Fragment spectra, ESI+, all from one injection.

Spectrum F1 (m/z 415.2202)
119.0869/1.00 [C9H11+] 215.1054/0.17 136.0801/0.15 120.0919/0.11 281.1264/0.10 [C12H17N4O4+] 375.7605/0.09 111.0450/0.09 [C6H7O2+] 107.0885/0.09 247.7902/0.09 403.3945/0.08 408.8017/0.08 217.1266/0.08
Call: Ion formula probably C18H31N4O7+. This spectrum alone may not be enough to confirm it. Eluted at 304 s.
Ranked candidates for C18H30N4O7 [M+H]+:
- CCC(C)C(NC(=O)C(CCC(=O)O)NC(=O)CNC(=O)C1CCCN1)C(=O)O (in silico) 0.05
- CC(C)CC(NC(=O)C(CCC(=O)O)NC(=O)CNC(=O)C1CCCN1)C(=O)O (in silico) 0.05
- something else 0.90

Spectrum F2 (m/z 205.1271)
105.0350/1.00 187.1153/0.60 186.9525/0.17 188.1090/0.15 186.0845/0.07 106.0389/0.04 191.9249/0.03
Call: Ion formula probably C10H21O2S+. A better scan would help confirm this. Much of the strong signal is not assigned to this ion. Eluted at 270 s.

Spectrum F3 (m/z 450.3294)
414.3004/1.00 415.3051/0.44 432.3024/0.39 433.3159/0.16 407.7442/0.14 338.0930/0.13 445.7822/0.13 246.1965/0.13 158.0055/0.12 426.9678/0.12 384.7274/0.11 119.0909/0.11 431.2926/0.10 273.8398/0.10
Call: Composition C26H44NO5+; not identified further. A better scan would help confirm this. Eluted at 287 s.

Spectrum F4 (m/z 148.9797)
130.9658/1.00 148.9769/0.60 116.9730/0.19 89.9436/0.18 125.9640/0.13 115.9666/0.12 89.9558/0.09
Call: Reads as inorganic or metal-containing ion. Eluted at 239 s.

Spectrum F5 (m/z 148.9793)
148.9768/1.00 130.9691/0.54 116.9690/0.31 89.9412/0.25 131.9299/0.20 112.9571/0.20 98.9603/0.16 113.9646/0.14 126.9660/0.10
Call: Reads as inorganic or metal-containing ion. Eluted at 235 s.

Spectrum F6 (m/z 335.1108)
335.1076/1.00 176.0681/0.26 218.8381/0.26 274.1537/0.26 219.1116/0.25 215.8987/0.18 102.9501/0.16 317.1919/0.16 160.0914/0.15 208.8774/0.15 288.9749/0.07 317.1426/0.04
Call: Ion formula probably C16H19N2O4S+. A better scan would help confirm this. Eluted at 218 s.

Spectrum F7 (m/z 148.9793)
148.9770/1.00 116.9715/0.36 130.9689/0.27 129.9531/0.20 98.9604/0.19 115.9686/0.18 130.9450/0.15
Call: Reads as inorganic or metal-containing ion. A better scan would help confirm this. Eluted at 244 s.

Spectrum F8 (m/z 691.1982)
160.0439/1.00 [C6H10NO2S+] 355.0655/0.59 176.0732/0.28 261.0247/0.24 356.0663/0.17 687.6775/0.14 198.0560/0.13 239.1197/0.12 619.7634/0.11 290.0217/0.11 653.5259/0.11 525.8167/0.11 553.9259/0.11 606.9222/0.11
Call: Ion formula probably C32H36N4NaO8S2+. This ion alone may not settle the call. Eluted at 226 s.

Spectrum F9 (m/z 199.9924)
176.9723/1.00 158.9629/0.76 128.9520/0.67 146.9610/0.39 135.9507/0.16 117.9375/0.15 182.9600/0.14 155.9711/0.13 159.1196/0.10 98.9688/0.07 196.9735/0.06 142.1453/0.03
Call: Reads as inorganic or metal-containing ion. Eluted at 244 s.

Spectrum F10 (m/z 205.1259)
105.0349/1.00 [C7H5O+] 187.1129/0.86 [C13H15O+ (loss of H2O)] 81.0758/0.14 159.1163/0.12 [C12H15+ (loss of CH2O2)] 205.1220/0.08 [precursor] 189.1141/0.07 163.9358/0.07 188.8862/0.07 188.1165/0.07 188.0882/0.06 155.9912/0.04
Call: C13H17O2+; most likely C13H16O2 as [M+H]+. No structure assigned. A better scan would help confirm this. Eluted at 273 s.
Ranked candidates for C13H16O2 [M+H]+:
- (1-hydroxycyclohexyl)-phenylmethanone, O=C(c1ccccc1)C1(O)CCCCC1 0.42
- (2-hydroxycyclohexyl)-phenylmethanone, O=C(c1ccccc1)C1CCCCC1O 0.03
- something else 0.55

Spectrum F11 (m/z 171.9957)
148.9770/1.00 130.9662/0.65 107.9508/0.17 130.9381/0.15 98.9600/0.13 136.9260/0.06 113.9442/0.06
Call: Reads as inorganic or metal-containing ion. Eluted at 299 s.

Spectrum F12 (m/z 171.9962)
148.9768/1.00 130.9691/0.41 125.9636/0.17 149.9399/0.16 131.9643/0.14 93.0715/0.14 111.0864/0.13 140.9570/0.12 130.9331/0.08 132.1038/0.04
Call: Reads as inorganic or metal-containing ion. A better scan would help confirm this. Eluted at 235 s.

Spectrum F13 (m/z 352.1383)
160.0428/1.00 [C6H10NO2S+] 176.0717/0.69 [C10H10NO2+] 335.1039/0.33 [C16H19N2O4S+ (loss of NH3)] 261.0198/0.23 273.0923/0.13 [C11H17N2O4S+ (loss of C5H5N)] 114.0397/0.09 161.0442/0.08 177.0732/0.07 336.1128/0.07 257.0944/0.06 197.0580/0.04 255.0826/0.03 160.0900/0.03
Call: [M+NH4]+ of C16H18N2O4S; a weak lead is Penicillin G, CC1(C)SC2C(NC(=O)Cc3ccccc3)C(=O)N2C1C(=O)O or something close to it. A better scan would help confirm this. Eluted at 225 s.
Ranked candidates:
- Penicillin G, CC1(C)SC2C(NC(=O)Cc3ccccc3)C(=O)N2C1C(=O)O as [M+NH4]+ 0.57
- Epicillin, CC1(C)SC2C(NC(=O)C(N)C3=CCC=CC3)C(=O)N2C1C(=O)O as [M+H]+ 0.08
- something else 0.35

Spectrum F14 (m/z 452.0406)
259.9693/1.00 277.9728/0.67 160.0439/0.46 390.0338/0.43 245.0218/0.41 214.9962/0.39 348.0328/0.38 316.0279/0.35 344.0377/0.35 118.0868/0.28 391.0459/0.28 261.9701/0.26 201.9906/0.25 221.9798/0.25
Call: Ranked ion formulas (unconfirmed): C17H14N3O10S+ (score 0.19, explains 96%). Fragments with one fitting formula: 118.0868 C5H12NO2+. Eluted at 223 s.

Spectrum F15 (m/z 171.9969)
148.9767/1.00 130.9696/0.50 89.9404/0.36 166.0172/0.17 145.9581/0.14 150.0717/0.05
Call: Reads as inorganic or metal-containing ion. Eluted at 241 s.

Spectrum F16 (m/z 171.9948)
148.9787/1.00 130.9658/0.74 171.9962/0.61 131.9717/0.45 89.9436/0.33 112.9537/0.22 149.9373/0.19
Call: Reads as inorganic or metal-containing ion. Eluted at 243 s.

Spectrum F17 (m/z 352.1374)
261.0217/1.00 176.0712/0.30 [C10H10NO2+] 274.1003/0.29 [C14H16N3OS+ (loss of C2H6O3)] 273.0916/0.26 [C11H17N2O4S+ (loss of C5H5N)] 335.1076/0.18 [C16H19N2O4S+ (loss of NH3)] 257.0979/0.16 [C11H17N2O3S+ (loss of C5H5NO)] 160.0412/0.16 [C9H6NO2+] 181.0733/0.14 153.0038/0.13 309.1212/0.11 169.0682/0.10 [C9H13OS+] 271.0750/0.08 [C11H15N2O4S+ (loss of C5H7N)] 174.0628/0.08 255.0787/0.07
Call: Composition C16H22N3O4S+; not identified further. A better scan would help confirm this. Eluted at 226 s.

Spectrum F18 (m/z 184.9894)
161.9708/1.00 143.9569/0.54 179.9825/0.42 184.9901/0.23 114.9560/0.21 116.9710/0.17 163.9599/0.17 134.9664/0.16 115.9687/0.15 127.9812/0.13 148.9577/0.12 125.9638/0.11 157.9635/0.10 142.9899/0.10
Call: Reads as inorganic or metal-containing ion. A better scan would help confirm this. Eluted at 307 s.

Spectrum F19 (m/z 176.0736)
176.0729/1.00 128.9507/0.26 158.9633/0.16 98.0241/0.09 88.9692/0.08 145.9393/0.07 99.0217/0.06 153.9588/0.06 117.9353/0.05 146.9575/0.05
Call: Ion formula probably C10H10NO2+. A better scan would help confirm this. Eluted at 225 s.

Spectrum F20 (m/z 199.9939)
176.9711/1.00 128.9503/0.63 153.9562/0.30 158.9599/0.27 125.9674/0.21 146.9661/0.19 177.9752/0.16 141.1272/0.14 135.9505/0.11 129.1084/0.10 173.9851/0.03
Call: Reads as inorganic or metal-containing ion. Eluted at 261 s.

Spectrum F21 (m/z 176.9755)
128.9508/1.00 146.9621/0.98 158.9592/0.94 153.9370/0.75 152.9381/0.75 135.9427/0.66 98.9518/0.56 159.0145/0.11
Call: Reads as inorganic or metal-containing ion. A better scan would help confirm this. Eluted at 297 s.

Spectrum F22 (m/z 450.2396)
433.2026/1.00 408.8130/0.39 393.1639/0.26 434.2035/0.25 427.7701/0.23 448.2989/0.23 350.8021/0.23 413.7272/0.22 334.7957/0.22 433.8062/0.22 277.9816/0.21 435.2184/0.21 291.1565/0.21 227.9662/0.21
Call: Composition C20H36NO10+; not identified further. A better scan would help confirm this. Much of the strong signal is not assigned to this ion. Eluted at 242 s.

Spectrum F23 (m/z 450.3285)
414.3006/1.00 [C26H40NO3+ (loss of 2 H2O)] 415.3042/0.25 339.2697/0.20 [C24H35O+] 432.3165/0.19 [C26H42NO4+ (loss of H2O)] 433.3150/0.11 177.1285/0.07 [C12H17O+] 215.1864/0.06 135.1242/0.05 226.1366/0.05 79.9810/0.05 320.2237/0.05 [C19H30NO3+] 250.1445/0.04 [C14H20NO3+] 254.8872/0.04 297.2277/0.04
Call: C26H44NO5+; most likely C26H43NO5 as [M+H]+. No structure assigned. Eluted at 290 s.
Ranked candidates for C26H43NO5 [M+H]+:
- glycodeoxycholic acid, CC(CCC(=O)NCC(=O)O)C1CCC2C3CCC4CC(O)CCC4(C)C3CC(O)C12C 0.29
- Glycohyodeoxycholic acid, CC(CCC(=O)NCC(=O)O)C1CCC2C3CC(O)C4CC(O)CCC4(C)C3CCC12C 0.04
- something else 0.67

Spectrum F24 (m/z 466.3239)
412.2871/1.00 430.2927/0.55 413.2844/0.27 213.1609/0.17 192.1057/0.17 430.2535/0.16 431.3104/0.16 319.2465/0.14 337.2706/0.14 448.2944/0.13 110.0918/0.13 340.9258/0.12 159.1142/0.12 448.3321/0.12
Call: Ion formula probably C26H44NO6+. Eluted at 256 s.

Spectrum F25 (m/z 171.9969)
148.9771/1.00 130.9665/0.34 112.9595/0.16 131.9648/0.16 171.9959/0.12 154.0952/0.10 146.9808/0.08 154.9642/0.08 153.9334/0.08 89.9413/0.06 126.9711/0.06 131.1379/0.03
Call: Reads as inorganic or metal-containing ion. A better scan would help confirm this. Eluted at 236 s.

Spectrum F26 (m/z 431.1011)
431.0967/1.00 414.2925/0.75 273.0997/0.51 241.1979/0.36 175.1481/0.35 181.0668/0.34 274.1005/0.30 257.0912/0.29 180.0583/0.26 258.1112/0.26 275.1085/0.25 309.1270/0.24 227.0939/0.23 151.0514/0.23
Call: Ion formula probably C25H19O5S+. A better scan would help confirm this. Much of the strong signal is not assigned to this ion. Eluted at 285 s.

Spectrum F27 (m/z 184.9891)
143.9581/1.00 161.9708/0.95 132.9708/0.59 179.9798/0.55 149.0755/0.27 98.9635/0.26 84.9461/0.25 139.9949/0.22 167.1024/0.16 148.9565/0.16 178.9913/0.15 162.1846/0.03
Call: Reads as inorganic or metal-containing ion. A better scan would help confirm this. Eluted at 259 s.

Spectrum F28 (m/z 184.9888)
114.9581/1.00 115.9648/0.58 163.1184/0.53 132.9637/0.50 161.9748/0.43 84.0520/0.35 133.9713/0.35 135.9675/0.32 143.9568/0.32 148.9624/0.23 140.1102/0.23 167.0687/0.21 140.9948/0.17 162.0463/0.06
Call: Reads as inorganic or metal-containing ion. A better scan would help confirm this. Eluted at 238 s.

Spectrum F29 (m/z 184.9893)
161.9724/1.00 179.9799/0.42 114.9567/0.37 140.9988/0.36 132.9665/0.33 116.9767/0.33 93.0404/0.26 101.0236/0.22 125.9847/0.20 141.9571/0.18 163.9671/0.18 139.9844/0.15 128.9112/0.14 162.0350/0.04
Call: Reads as inorganic or metal-containing ion. A better scan would help confirm this. Eluted at 257 s.

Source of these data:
Sample origin: Homo sapiens
Acquired on: maXis
Study design: Cultures of human cells and their media were analysed by LC-MS on a maXis instrument.
Preparation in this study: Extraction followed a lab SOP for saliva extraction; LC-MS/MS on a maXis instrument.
Method: maXis
Material: cell culture
Study: Human cell cultures
Tags: cell cultures, media
Accession: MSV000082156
